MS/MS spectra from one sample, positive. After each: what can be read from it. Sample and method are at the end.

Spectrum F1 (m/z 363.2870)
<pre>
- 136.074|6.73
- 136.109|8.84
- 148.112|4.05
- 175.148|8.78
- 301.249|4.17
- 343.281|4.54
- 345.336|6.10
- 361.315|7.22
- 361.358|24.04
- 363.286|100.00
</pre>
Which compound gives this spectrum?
Precursor loses HF to 343.281. By mass alone: 148.112 C10H14N+. It comes off at 503 s.

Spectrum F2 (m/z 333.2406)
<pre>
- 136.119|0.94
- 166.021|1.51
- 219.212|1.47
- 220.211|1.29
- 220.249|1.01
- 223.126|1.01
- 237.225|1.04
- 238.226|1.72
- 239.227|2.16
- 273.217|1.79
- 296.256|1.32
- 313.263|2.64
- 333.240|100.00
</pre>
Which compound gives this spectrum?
Ion formula probably C19H34NaO3+. This ion alone may not settle the call. It comes off at 503 s.

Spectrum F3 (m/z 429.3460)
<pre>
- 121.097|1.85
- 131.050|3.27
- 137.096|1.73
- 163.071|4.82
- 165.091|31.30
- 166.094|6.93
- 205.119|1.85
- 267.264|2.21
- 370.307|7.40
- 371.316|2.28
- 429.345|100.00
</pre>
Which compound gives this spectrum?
Likely formula C25H46N2O2 ([M+Na]+, ion C25H46N2NaO2+). This ion alone may not settle the call. (p = 0.84). It comes off at 501 s.
Assigned peaks: 429.345 = precursor; 370.307 = C23H41NNaO+ (C2H5NO lost); 205.119 = C11H18NaO2+; 165.091 = C10H13O2+; 137.096 = C9H13O+; 131.050 = C9H7O+; 121.097 = C4H13N2O2+

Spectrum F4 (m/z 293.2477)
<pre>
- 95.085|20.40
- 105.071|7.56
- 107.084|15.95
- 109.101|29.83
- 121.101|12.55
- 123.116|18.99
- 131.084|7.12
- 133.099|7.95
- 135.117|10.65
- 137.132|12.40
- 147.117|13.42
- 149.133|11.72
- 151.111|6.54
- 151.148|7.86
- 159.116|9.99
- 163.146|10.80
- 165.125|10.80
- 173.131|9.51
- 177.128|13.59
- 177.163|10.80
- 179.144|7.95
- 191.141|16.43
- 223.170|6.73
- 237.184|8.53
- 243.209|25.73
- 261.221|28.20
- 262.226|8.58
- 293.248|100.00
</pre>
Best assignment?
A weak lead: FA 18:3 methyl ester, C19H32O2, [M+H]+. (p = 0.66). It comes off at 503 s.
Assigned peaks: 293.248 = precursor; 261.221 = C18H29O+ (CH4O lost); 243.209 = C18H27+ (CH6O2 lost); 237.184 = C15H25O2+ (C4H8 lost); 223.170 = C14H23O2+ (C5H10 lost); 179.144 = C12H19O+ (C7H14O lost); 177.163 = C13H21+ (C6H12O2 lost); 177.128 = C12H17O+ (C7H16O lost); 159.116 = C12H15+ (C7H18O2 lost); 151.148 = C11H19+ (C8H14O2 lost); 151.111 = C10H15O+ (C9H18O lost); 149.133 = C11H17+ (C8H16O2 lost); 147.117 = C11H15+ (C8H18O2 lost); 137.132 = C10H17+ (C9H16O2 lost); 135.117 = C10H15+ (C9H18O2 lost); 131.084 = C10H11+ (C9H22O2 lost); 123.116 = C9H15+ (C10H18O2 lost); 121.101 = C9H13+ (C10H20O2 lost); 109.101 = C8H13+ (C11H20O2 lost); 95.085 = C7H11+ (C12H22O2 lost)

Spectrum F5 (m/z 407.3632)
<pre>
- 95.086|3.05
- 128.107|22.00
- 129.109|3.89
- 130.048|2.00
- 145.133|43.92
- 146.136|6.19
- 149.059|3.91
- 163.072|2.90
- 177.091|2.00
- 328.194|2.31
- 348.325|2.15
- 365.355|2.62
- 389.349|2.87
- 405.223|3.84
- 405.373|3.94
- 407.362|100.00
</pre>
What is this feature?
Likely formula C25H46N2O2 ([M+H]+, ion C25H47N2O2+). This scan alone may not settle the call. (p = 0.79). It comes off at 501 s.
Assigned peaks: 407.362 = precursor; 348.325 = C23H42NO+ (C2H5NO lost); 177.091 = C11H13O2+; 149.059 = C9H9O2+; 145.133 = C7H17N2O+; 128.107 = C7H14NO+; 95.086 = C7H11+

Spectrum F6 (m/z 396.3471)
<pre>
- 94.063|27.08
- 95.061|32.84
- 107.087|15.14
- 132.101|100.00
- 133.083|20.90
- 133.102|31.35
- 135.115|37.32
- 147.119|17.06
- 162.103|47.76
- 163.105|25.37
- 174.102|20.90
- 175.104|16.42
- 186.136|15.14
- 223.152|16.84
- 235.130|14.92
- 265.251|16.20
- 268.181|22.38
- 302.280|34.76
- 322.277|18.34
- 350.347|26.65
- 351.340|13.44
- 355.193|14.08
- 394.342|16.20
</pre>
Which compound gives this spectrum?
Likely formula C24H45NO3 ([M+H]+, ion C24H46NO3+). It comes off at 496 s.

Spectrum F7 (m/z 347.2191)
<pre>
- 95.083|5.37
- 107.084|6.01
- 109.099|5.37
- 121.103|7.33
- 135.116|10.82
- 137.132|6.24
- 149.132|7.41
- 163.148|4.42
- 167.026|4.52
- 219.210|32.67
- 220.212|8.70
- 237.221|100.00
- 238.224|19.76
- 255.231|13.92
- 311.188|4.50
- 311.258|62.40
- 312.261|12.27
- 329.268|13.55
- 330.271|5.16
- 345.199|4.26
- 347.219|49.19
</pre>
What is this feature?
Ion formula probably C19H32NaO4+. (p = 0.53). It comes off at 505 s.
Assigned peaks: 347.219 = precursor; 255.231 = C16H31O2+ (C3HNaO2 lost); 237.221 = C16H29O+ (C3H3NaO3 lost); 219.210 = C16H27+ (C3H5NaO4 lost); 163.148 = C12H19+ (C7H13NaO4 lost); 149.132 = C11H17+ (C8H15NaO4 lost); 137.132 = C10H17+; 135.116 = C10H15+
Chance of each structure for C19H32O4 [M+Na]+: Lichesterinic acid, CCCCCCCCCCCCCC1OC(=O)C(C)=C1C(=O)O (34%); something else (66%)

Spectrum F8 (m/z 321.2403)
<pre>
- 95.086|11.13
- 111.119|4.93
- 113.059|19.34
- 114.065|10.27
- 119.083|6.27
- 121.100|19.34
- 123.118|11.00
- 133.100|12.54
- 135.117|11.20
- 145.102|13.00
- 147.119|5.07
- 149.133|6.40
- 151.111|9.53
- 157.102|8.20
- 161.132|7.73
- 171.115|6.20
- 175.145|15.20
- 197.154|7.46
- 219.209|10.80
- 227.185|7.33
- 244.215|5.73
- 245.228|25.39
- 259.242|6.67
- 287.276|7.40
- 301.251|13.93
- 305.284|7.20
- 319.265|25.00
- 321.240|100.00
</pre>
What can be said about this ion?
Ion formula probably C20H33O3+. (p = 0.66). It comes off at 497 s.
Assigned peaks: 321.240 = precursor; 259.242 = C19H31+ (CH2O3 lost); 245.228 = C18H29+ (C2H4O3 lost); 197.154 = C12H21O2+ (C8H12O lost); 161.132 = C12H17+ (C8H16O3 lost); 157.102 = C12H13+ (C8H20O3 lost); 151.111 = C10H15O+ (C10H18O2 lost); 149.133 = C11H17+ (C9H16O3 lost); 145.102 = C11H13+ (C9H20O3 lost); 135.117 = C10H15+ (C10H18O3 lost); 133.100 = C10H13+ (C10H20O3 lost); 121.100 = C9H13+; 113.059 = C6H9O2+; 95.086 = C7H11+

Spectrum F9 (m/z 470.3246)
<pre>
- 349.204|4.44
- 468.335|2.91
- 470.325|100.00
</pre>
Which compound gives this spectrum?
The ion is C27H45NNaO4+. This ion alone may not settle the call. It comes off at 497 s.

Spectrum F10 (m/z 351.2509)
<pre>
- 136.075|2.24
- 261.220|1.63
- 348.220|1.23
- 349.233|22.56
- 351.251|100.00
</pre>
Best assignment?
The ion is C19H36NaO4+. This ion alone may not settle the call. It comes off at 503 s.

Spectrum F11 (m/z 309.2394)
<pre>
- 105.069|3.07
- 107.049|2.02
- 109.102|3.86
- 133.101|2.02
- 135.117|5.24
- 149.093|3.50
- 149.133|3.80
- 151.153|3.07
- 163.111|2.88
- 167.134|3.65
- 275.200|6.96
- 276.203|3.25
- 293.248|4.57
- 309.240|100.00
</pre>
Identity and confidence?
The ion is C17H34NaO3+. This ion alone may not settle the call. It comes off at 507 s.

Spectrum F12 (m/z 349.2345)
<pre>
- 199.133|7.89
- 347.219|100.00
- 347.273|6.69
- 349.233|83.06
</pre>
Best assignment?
Ion formula probably C19H34NaO4+. It comes off at 501 s.

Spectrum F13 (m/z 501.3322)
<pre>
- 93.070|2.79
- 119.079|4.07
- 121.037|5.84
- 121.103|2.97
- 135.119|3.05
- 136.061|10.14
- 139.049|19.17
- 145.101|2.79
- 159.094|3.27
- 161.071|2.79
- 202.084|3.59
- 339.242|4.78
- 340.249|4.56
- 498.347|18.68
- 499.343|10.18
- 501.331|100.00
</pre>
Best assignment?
By mass alone: 145.101 C11H13+, 139.049 C6H7N2O2+, 93.070 C7H9+. It comes off at 505 s.

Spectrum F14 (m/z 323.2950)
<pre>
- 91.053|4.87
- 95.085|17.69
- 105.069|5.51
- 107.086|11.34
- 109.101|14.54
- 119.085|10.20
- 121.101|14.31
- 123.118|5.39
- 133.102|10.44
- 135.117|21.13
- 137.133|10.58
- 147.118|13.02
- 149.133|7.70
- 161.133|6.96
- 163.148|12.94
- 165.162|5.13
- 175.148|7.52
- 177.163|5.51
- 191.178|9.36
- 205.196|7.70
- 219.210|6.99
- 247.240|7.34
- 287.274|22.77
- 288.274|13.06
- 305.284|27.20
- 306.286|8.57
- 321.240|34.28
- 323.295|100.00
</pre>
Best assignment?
The ion is C21H39O2+. (p = 0.97). It comes off at 498 s.
Assigned peaks: 323.295 = precursor; 305.284 = C21H37O+ (H2O lost); 287.274 = C21H35+ (2 H2O lost); 247.240 = C18H31+ (C3H8O2 lost); 219.210 = C16H27+ (C5H12O2 lost); 205.196 = C15H25+ (C6H14O2 lost); 177.163 = C13H21+ (C8H18O2 lost); 175.148 = C13H19+ (C8H20O2 lost); 163.148 = C12H19+ (C9H20O2 lost); 161.133 = C12H17+ (C9H22O2 lost); 149.133 = C11H17+ (C10H22O2 lost); 137.133 = C10H17+ (C11H22O2 lost); 135.117 = C10H15+ (C11H24O2 lost); 133.102 = C10H13+ (C11H26O2 lost); 123.118 = C9H15+; 121.101 = C9H13+; 119.085 = C9H11+; 109.101 = C8H13+; 107.086 = C8H11+; 105.069 = C8H9+; 95.085 = C7H11+

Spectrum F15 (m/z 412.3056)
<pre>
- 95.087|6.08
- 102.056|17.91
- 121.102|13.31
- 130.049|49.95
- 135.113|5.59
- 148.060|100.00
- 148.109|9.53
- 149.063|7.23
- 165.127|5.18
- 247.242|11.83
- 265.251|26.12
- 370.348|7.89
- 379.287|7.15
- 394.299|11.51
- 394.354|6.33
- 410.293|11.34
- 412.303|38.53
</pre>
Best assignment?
A weak lead: FA 18:1 amide of glutamic acid, C23H41NO5, [M+H]+. (p = 0.52). It comes off at 503 s.
Assigned peaks: 412.303 = precursor; 265.251 = C18H33O+ (C5H9NO4 lost); 247.242 = C18H31+ (C5H11NO5 lost); 165.127 = C11H17O+; 148.060 = C5H10NO4+; 130.049 = C5H8NO3+; 121.102 = C9H13+; 102.056 = C4H8NO2+

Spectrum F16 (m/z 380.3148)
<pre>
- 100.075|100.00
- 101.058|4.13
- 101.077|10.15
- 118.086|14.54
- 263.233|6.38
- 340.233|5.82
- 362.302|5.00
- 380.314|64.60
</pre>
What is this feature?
A weak lead: FA 18:2 amide of valine, C23H41NO3, [M+H]+. (p = 0.53). It comes off at 506 s.
Assigned peaks: 380.314 = precursor; 362.302 = C23H40NO2+ (H2O lost); 118.086 = C5H12NO2+; 100.075 = C5H10NO+

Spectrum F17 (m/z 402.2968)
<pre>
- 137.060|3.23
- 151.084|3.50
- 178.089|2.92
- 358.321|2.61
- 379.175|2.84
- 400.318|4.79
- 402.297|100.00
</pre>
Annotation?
The ion is C23H41NNaO3+. This ion alone may not settle the call. It comes off at 506 s.

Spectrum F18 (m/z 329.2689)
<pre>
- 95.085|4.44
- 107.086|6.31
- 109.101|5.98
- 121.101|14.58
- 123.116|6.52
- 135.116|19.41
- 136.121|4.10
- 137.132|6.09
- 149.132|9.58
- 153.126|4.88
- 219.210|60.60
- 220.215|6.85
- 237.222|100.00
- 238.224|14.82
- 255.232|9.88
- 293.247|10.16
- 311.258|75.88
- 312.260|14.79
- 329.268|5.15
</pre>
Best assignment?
Likely the lipid MG 16:1 (C19H36O4, [M+H]+). (p = 0.77). It comes off at 504 s.
Assigned peaks: 329.268 = precursor; 311.258 = C19H35O3+ (H2O lost); 293.247 = C19H33O2+ (2 H2O lost); 255.232 = C16H31O2+ (C3H6O2 lost); 237.222 = C16H29O+ (C3H8O3 lost); 219.210 = C16H27+ (C3H10O4 lost); 153.126 = C10H17O+ (C9H20O3 lost); 149.132 = C11H17+ (C8H20O4 lost); 137.132 = C10H17+ (C9H20O4 lost); 135.116 = C10H15+ (C9H22O4 lost); 123.116 = C9H15+; 121.101 = C9H13+; 109.101 = C8H13+; 107.086 = C8H11+; 95.085 = C7H11+

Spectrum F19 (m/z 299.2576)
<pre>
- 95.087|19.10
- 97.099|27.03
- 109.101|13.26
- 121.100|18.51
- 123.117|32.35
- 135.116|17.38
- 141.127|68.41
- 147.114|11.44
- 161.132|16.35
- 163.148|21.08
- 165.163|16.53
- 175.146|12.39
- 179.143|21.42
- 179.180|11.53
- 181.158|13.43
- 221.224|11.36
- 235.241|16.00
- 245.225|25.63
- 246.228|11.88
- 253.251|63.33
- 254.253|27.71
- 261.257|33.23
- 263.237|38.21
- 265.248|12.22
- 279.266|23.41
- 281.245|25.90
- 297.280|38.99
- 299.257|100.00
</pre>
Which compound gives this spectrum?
Likely formula C18H34O3 ([M+H]+, ion C18H35O3+). It comes off at 506 s.

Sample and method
Source: Homo sapiens
MS platform: maXis
Study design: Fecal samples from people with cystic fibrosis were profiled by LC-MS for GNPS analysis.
Material: feces
Clinical group: cystic fibrosis
Project: CF Fecal study
